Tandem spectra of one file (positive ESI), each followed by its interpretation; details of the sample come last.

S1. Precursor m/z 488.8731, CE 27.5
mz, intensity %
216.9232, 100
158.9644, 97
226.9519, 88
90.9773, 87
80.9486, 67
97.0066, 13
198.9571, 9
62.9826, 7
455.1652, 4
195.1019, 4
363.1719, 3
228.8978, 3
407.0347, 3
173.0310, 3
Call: Reads as inorganic or metal-containing ion. Eluted at 11.9 min.

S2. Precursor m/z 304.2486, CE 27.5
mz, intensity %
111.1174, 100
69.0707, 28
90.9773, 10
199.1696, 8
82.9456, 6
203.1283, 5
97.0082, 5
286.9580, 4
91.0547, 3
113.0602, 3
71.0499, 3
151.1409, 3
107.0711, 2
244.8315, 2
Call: [M+NH4]+ of C16H30O4, probably 2,2,4-Trimethyl-1,3-pentadienol diisobutyrate, CC(C)C(=O)OCC(C)(C)C(OC(=O)C(C)C)C(C)C. Eluted at 11.7 min.
Ranked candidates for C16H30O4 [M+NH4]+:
0.87 2,2,4-Trimethyl-1,3-pentadienol diisobutyrate, CC(C)C(=O)OCC(C)(C)C(OC(=O)C(C)C)C(C)C
0.04 (3-butanoyloxy-2,2,4-trimethylpentyl) butanoate, CCCC(=O)OCC(C)(C)C(OC(=O)CCC)C(C)C
0.09 something else
Annotated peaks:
69.0707: C5H9+
111.1174: C8H15+
199.1696: C12H23O2+
203.1283: C10H19O4+

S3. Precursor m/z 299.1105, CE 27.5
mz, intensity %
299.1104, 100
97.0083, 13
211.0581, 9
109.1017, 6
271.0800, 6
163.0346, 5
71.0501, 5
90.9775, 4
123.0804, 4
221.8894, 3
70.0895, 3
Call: Tentative composition C12H20NaO7+. This scan alone may not settle the call. Eluted at 11.6 min.
Annotated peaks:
71.0501: C4H7O+
109.1017: C8H13+
123.0804: C8H11O+
211.0581: C8H12NaO5+ loss of C4H8O2
271.0800: C10H16NaO7+ loss of C2H4
299.1104: C12H20NaO7+ precursor

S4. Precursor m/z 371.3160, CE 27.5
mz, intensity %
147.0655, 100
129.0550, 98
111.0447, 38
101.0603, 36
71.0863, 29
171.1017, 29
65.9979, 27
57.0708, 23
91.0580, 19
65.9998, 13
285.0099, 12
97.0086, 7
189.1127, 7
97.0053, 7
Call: [M+H]+ of C22H42O4, probably Di(2-ethylhexyl) adipate, CCCCC(CC)COC(=O)CCCCC(=O)OCC(CC)CCCC. Eluted at 11.7 min.
Ranked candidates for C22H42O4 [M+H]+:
0.85 Di(2-ethylhexyl) adipate, CCCCC(CC)COC(=O)CCCCC(=O)OCC(CC)CCCC
0.15 something else
Annotated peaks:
57.0708: C4H9+ from *CCCC
71.0863: C5H11+
101.0603: C5H9O2+
111.0447: C6H7O2+
129.0550: C6H9O3+
147.0655: C6H11O4+
171.1017: C9H15O3+
189.1127: C9H17O4+

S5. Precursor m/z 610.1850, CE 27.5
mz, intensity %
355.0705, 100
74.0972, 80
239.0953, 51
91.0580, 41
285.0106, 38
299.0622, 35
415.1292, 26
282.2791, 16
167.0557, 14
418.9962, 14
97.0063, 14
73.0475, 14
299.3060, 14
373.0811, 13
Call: Reads as siloxane background ion. This scan alone may not settle the call. Eluted at 11.9 min.

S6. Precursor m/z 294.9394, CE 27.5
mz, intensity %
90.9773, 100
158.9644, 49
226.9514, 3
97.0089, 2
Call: Reads as inorganic or metal-containing ion. Eluted at 11.6 min.

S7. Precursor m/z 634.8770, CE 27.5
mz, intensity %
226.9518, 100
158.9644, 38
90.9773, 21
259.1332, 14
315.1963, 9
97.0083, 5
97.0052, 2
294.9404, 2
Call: Reads as inorganic or metal-containing ion. Eluted at 11.7 min.

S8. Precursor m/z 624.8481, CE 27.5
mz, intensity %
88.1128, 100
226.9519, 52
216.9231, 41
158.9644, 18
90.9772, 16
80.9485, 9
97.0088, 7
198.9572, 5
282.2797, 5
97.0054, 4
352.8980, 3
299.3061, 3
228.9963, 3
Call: Reads as inorganic or metal-containing ion. The spectrum may be mixed. Eluted at 11.9 min.

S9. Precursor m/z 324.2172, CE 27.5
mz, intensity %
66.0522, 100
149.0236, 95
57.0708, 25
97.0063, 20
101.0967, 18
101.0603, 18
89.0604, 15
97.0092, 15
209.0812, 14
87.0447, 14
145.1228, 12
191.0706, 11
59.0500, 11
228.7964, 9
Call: Tentative composition C18H30NO4+. Eluted at 11.7 min.
Ranked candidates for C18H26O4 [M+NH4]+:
0.07 4-O-heptyl 1-O-propyl benzene-1,4-dicarboxylate, CCCCCCCOC(=O)c1ccc(C(=O)OCCC)cc1
0.04 CCCOC(=O)c1ccccc1C(=O)OC(C(C)C)C(C)C
0.89 something else
Annotated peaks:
57.0708: C4H9+
59.0500: C3H7O+
87.0447: C4H7O2+
101.0603: C5H9O2+
101.0967: C6H13O+
145.1228: C8H17O2+
149.0236: C8H5O3+
209.0812: C11H13O4+

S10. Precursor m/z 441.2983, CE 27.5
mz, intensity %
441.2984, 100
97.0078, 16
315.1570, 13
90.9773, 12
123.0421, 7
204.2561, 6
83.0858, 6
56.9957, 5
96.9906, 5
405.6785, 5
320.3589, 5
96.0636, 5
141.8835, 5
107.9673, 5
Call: Composition C26H42NaO4+; not identified further. This scan alone may not settle the call. Eluted at 11.6 min.

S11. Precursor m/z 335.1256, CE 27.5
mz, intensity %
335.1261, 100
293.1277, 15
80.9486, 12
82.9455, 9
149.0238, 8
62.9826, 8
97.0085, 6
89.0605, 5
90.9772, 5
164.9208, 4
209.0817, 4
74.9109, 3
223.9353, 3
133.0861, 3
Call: Composition C19H20NaO4+; not identified further. Another ion of the same compound would help confirm this. Eluted at 11.7 min.

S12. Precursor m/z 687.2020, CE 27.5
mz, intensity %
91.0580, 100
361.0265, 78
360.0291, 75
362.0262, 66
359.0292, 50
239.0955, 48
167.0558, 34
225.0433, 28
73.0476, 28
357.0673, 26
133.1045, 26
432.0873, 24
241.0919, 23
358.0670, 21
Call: Unknown. Eluted at 11.9 min.

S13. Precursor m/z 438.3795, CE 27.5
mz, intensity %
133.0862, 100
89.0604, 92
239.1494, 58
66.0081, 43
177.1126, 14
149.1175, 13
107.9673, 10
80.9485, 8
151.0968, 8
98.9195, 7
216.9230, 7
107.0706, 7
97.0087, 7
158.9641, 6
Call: Ion C23H52NO6+, likely [M+NH4]+ of C23H48O6; structure open. Eluted at 11.7 min.
Ranked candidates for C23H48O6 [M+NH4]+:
0.20 2-[2-[2-[2-(2-tridecoxyethoxy)ethoxy]ethoxy]ethoxy]ethanol, CCCCCCCCCCCCCOCCOCCOCCOCCOCCO
0.08 CCCCCCCCCCCC(C)OCCOCCOCCOCCOCCO (in silico)
0.72 something else
Annotated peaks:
107.0706: C4H11O3+
149.1175: C7H17O3+
151.0968: C6H15O4+
239.1494: C10H23O6+

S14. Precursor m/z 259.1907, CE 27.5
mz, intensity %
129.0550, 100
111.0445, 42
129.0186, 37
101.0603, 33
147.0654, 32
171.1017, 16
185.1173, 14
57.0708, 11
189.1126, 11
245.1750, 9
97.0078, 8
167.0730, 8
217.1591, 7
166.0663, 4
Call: Ion C14H27O4+, likely [M+H]+ of C14H26O4; structure open. Class: Fatty Acyls. Eluted at 11.9 min.
Ranked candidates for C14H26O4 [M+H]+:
0.30 Diisobutyl adipate, CC(C)COC(=O)CCCCC(=O)OCC(C)C
0.21 dibutyladipate, CCCCOC(=O)CCCCC(=O)OCCCC
0.49 something else
Annotated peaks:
57.0708: C4H9+
101.0603: C5H9O2+
111.0445: C6H7O2+
129.0550: C6H9O3+
147.0654: C6H11O4+
171.1017: C9H15O3+ loss of C5H12O
185.1173: C10H17O3+ loss of C4H10O
189.1126: C9H17O4+ loss of C5H10
245.1750: C13H25O4+ loss of CH2

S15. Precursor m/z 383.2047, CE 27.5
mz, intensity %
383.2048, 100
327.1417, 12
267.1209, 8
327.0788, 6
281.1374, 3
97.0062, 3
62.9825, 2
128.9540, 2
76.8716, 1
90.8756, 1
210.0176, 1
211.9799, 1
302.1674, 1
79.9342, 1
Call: [M+Na]+ of C18H32O7; probably Tributyl citrate, CCCCOC(=O)CC(O)(CC(=O)OCCCC)C(=O)OCCCC or a near isomer. Eluted at 11.8 min.
Ranked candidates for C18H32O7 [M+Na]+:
0.36 Tributyl citrate, CCCCOC(=O)CC(O)(CC(=O)OCCCC)C(=O)OCCCC
0.16 tris(2-methylpropyl) 2-hydroxypropane-1,2,3-tricarboxylate, CC(C)COC(=O)CC(O)(CC(=O)OCC(C)C)C(=O)OCC(C)C
0.48 something else
Annotated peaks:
267.1209: C12H20NaO5+
281.1374: C13H22NaO5+
327.1417: C14H24NaO7+ loss of C4H8
383.2048: C18H32NaO7+ precursor

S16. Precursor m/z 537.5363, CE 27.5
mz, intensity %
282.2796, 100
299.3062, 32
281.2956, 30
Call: [M+H]+ of C34H68N2O2; probably N-[2-(hexadecanoylamino)ethyl]hexadecanamide, CCCCCCCCCCCCCCCC(=O)NCCNC(=O)CCCCCCCCCCCCCCC or a near isomer. Eluted at 11.9 min.
Ranked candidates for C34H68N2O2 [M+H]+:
0.73 N-[2-(hexadecanoylamino)ethyl]hexadecanamide, CCCCCCCCCCCCCCCC(=O)NCCNC(=O)CCCCCCCCCCCCCCC
0.04 2-hexyl-N-[2-(2-hexyldecanoylamino)ethyl]decanamide, CCCCCCCCC(CCCCCC)C(=O)NCCNC(=O)C(CCCCCC)CCCCCCCC
0.23 something else
Annotated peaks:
281.2956: C18H37N2+
282.2796: C18H36NO+
299.3062: C18H39N2O+

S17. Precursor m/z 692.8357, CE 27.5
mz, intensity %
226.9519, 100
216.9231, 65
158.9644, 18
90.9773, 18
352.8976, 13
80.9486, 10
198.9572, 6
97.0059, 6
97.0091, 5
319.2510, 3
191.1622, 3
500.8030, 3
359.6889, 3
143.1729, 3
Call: Reads as inorganic or metal-containing ion. Eluted at 11.7 min.

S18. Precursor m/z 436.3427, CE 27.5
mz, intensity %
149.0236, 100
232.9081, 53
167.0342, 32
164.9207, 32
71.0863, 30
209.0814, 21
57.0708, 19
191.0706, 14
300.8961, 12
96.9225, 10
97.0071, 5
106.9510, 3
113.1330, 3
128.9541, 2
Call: [M+NH4]+ of C26H42O4; a weak lead is Diisononyl phthalate, CC(C)CCCCCCOC(=O)c1ccccc1C(=O)OCCCCCCC(C)C or something close to it. Eluted at 11.7 min.
Ranked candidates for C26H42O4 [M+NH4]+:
0.27 Diisononyl phthalate, CC(C)CCCCCCOC(=O)c1ccccc1C(=O)OCCCCCCC(C)C
0.03 3-O-pentadecyl 1-O-propyl benzene-1,3-dicarboxylate, CCCCCCCCCCCCCCCOC(=O)c1cccc(C(=O)OCCC)c1
0.03 Dinonyl phthalate, CCCCCCCCCOC(=O)c1ccccc1C(=O)OCCCCCCCCC
0.03 Octyl decyl phthalate, CCCCCCCCCCOC(=O)c1ccccc1C(=O)OCCCCCCCC
0.64 something else
Annotated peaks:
57.0708: C4H9+
71.0863: C5H11+
149.0236: C8H5O3+
167.0342: C8H7O4+
191.0706: C11H11O3+
209.0814: C11H13O4+

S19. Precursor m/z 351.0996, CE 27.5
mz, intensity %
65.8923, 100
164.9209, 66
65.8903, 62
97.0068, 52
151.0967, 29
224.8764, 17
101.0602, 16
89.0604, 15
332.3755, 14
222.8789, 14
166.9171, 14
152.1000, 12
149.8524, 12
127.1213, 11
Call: Composition C19H20KO4+; not identified further. Another ion of the same compound would help confirm this. Some main peaks are unassigned, so the spectrum may be mixed. Eluted at 11.7 min.

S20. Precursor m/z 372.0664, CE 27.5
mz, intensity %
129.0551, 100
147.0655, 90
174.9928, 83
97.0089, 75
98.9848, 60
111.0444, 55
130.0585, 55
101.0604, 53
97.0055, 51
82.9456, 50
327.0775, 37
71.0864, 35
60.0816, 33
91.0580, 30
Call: Low-mass fragments fit 147.0655 C6H11O4+, 129.0551 C6H9O3+, 111.0444 C6H7O2+, 101.0604 C5H9O2+. The spectrum may be mixed. Eluted at 11.9 min.

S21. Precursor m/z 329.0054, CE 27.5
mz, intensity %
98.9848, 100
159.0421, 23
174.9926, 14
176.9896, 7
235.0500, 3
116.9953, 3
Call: Tentative composition C9H19Cl3O4P+. The selected precursor is its M+2 isotope peak. Eluted at 11.7 min.

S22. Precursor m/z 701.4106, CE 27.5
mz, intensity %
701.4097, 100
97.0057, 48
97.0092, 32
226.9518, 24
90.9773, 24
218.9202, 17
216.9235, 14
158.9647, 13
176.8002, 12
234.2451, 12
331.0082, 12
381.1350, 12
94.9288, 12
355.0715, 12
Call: Composition C42H63KO4P+; not identified further. Another ion of the same compound would help confirm this. Eluted at 11.6 min.

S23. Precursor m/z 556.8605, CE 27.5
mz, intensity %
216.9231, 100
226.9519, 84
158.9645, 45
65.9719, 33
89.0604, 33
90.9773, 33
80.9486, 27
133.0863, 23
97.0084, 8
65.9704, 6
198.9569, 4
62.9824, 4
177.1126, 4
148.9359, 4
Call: Reads as inorganic or metal-containing ion. Eluted at 11.9 min.

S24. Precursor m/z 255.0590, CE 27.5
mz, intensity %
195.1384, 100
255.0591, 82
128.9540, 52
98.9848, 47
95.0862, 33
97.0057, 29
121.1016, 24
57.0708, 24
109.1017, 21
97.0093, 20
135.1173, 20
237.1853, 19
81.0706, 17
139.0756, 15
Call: Not annotated. The spectrum may be mixed. Eluted at 11.8 min.

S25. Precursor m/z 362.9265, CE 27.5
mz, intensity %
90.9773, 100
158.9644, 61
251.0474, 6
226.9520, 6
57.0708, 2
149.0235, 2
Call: Likely salt cluster ion: C5H5O10Na6+. Eluted at 11.9 min.

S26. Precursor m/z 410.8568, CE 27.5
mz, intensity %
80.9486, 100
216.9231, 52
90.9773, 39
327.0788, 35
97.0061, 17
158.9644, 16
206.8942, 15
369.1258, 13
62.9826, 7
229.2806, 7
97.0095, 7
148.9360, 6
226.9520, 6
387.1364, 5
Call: Likely salt cluster ion: C4H4O8Cl2Na7+. Eluted at 11.7 min.

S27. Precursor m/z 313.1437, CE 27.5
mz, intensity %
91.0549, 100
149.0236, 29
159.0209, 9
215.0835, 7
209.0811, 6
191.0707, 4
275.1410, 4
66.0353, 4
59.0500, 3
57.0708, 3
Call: [M+H]+ of C19H20O4; probably Benzyl butyl phthalate, CCCCOC(=O)c1ccccc1C(=O)OCc1ccccc1 or a near isomer. Eluted at 11.7 min.
Ranked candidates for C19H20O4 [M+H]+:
0.83 Benzyl butyl phthalate, CCCCOC(=O)c1ccccc1C(=O)OCc1ccccc1
0.17 something else
Annotated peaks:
91.0549: C7H7+
149.0236: C8H5O3+
191.0707: C11H11O3+
209.0811: C11H13O4+

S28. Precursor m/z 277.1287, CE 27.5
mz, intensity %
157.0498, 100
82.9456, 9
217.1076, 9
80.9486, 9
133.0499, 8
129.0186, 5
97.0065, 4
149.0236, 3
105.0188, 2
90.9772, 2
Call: [M+H]+ of C12H20O7, probably Triethyl citrate, CCOC(=O)CC(O)(CC(=O)OCC)C(=O)OCC. Eluted at 11.8 min.
Ranked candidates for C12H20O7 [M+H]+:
0.88 Triethyl citrate, CCOC(=O)CC(O)(CC(=O)OCC)C(=O)OCC
0.12 something else
Annotated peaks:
129.0186: C5H5O4+
133.0499: C5H9O4+
157.0498: C7H9O4+
217.1076: C10H17O5+ loss of C2H4O2

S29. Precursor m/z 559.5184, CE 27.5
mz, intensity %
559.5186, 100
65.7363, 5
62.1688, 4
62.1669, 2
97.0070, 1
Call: Composition C34H68N2NaO2+; not identified further. Another ion of the same compound would help confirm this. Eluted at 11.8 min.

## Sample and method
Organism: Homo sapiens
MS platform: Thermo Q Exactive Orbitrap
Preparation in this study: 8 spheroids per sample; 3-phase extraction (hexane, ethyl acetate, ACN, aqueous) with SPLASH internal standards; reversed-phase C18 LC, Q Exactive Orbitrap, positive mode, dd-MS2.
Time: day 0
Method: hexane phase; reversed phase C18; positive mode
Strain: TERT-hWA
Treatment: adipogenic differentiation cocktail
Material: Adipocyte spheroids
Extract: hexane phase
Title: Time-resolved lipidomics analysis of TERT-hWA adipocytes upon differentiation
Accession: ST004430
